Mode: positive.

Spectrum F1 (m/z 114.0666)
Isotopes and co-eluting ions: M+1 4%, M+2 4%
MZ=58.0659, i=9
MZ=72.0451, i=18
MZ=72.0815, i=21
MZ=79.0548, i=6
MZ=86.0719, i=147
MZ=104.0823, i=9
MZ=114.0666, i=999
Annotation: Tentatively Creatinine, CN1CC(=O)NC1=N or a related isomer (C4H7N3O, [M+H]+). RT 13 s. Collision energy 30.
Candidates, with the chance of each: Creatinine, CN1CC(=O)NC1=N as [M+H]+: 0.26 | Creatine, CN(CC(=O)O)C(=N)N as [M+H-H2O]+: 0.07 | not listed: 0.67
Annotated peaks: 114.0666 precursor | 86.0719 C3H8N3+ (CO lost) | 72.0451 C3H6NO+ (CH2N2 lost) | 58.0659 C3H8N+ (CN2O lost)

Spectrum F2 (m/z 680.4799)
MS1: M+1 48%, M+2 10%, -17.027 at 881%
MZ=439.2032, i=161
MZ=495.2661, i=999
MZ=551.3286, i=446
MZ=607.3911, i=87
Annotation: Tentatively Tris(2,4-di-tert-butylphenyl)phosphate, CC(C)(C)c1ccc(OP(=O)(Oc2ccc(C(C)(C)C)cc2C(C)(C)C)Oc2ccc(C(C)(C)C)cc2C(C)(C)C)c(C(C)(C)C)c1 or a related isomer (C42H63O4P, [M+NH4]+). Class: Organic phosphoric acids and derivatives. RT 13 s. Collision energy 30.
Candidates for C42H63O4P [M+NH4]+, with the chance of each: Tris(2,4-di-tert-butylphenyl)phosphate, CC(C)(C)c1ccc(OP(=O)(Oc2ccc(C(C)(C)C)cc2C(C)(C)C)Oc2ccc(C(C)(C)C)cc2C(C)(C)C)c(C(C)(C)C)c1: 0.32 | not listed: 0.68
Annotated peaks: 607.3911 C38H56O4P+ (C4H11N lost) | 551.3286 C34H48O4P+ | 495.2661 C30H40O4P+ | 439.2032 C26H32O4P+

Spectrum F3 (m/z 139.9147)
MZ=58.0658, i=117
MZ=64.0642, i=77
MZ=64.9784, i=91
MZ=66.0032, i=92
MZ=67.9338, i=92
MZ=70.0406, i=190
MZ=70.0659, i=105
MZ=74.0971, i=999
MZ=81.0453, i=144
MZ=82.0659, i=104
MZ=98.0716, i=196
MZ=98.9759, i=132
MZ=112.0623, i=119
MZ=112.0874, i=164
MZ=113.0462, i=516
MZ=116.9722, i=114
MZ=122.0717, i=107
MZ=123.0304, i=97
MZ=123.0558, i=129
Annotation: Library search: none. Formula: undetermined. RT 12 s. Collision energy 30.

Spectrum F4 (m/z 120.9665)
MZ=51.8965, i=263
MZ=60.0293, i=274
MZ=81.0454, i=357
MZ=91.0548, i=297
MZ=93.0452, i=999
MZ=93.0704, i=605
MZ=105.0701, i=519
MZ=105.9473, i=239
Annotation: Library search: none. Formula: undetermined. RT 14 s. Collision energy 30.

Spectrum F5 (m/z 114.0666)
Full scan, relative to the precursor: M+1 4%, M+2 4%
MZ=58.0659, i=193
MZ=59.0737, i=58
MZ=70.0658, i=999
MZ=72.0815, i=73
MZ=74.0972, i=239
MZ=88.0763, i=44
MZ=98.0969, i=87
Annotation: The ion is C4H8N3O+. This scan alone may not settle the call. RT 13 s. Collision energy 30.

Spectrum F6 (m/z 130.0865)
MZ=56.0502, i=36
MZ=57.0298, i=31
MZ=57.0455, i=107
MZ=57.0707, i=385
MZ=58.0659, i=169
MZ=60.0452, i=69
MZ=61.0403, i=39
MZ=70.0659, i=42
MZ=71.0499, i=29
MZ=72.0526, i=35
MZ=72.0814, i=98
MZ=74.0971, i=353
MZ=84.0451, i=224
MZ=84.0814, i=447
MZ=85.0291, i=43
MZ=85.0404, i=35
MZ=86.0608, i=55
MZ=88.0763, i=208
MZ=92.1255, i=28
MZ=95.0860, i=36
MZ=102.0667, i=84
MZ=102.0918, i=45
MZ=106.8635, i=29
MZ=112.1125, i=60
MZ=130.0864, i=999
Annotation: Likely formula C6H11NO2 ([M+H]+, ion C6H12NO2+). The spectrum may be mixed. RT 12 s. Collision energy 30.
Candidates for C6H11NO2 [M+H]+, with the chance of each: N-(2-methylpropyl)-2-oxoacetamide, CC(C)CNC(=O)C=O: 0.06 | Pipecolic acid, O=C(O)C1CCCCN1: 0.05 | not listed: 0.89
Annotated peaks: 130.0864 precursor | 102.0918 C5H12NO+ (CO lost) | 88.0763 C4H10NO+ (C2H2O lost) | 86.0608 C4H8NO+ (C2H4O lost) | 85.0291 C4H5O2+ (C2H7N lost) | 84.0814 C5H10N+ (CH2O2 lost) | 84.0451 C4H6NO+ (C2H6O lost) | 74.0971 C4H12N+ (C2O2 lost) | 72.0814 C4H10N+ (C2H2O2 lost) | 71.0499 C4H7O+ (C2H5NO lost) | 70.0659 C4H8N+ (C2H4O2 lost) | 60.0452 C2H6NO+ (C4H6O lost) | 58.0659 C3H8N+ (C3H4O2 lost) | 57.0707 C4H9+ (C2H3NO2 lost) | 56.0502 C3H6N+ (C3H6O2 lost)

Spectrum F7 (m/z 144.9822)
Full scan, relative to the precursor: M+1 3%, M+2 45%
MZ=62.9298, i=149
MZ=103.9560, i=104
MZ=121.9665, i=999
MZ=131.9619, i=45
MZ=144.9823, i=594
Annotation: Likely inorganic or metal-containing ion. RT 12 s. Collision energy 30.

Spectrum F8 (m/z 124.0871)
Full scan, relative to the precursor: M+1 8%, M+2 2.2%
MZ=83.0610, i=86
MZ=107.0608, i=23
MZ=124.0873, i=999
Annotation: The ion is C6H10N3+. This scan alone may not settle the call. RT 14 s. Collision energy 30.
Annotated peaks: 124.0873 precursor | 107.0608 C6H7N2+ (NH3 lost) | 83.0610 C4H7N2+ (C2H3N lost)

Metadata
Sample origin: Mus musculus
Mass spectrometer: Thermo Q Exactive HF-X Orbitrap
Sample metadata: extract: acetonitrile/methanol/water 4/4/2; material: Liver; genotype: hepatic Pptc7 knockout; treatment: fasting 18 h; method: HILIC positive mode
Title: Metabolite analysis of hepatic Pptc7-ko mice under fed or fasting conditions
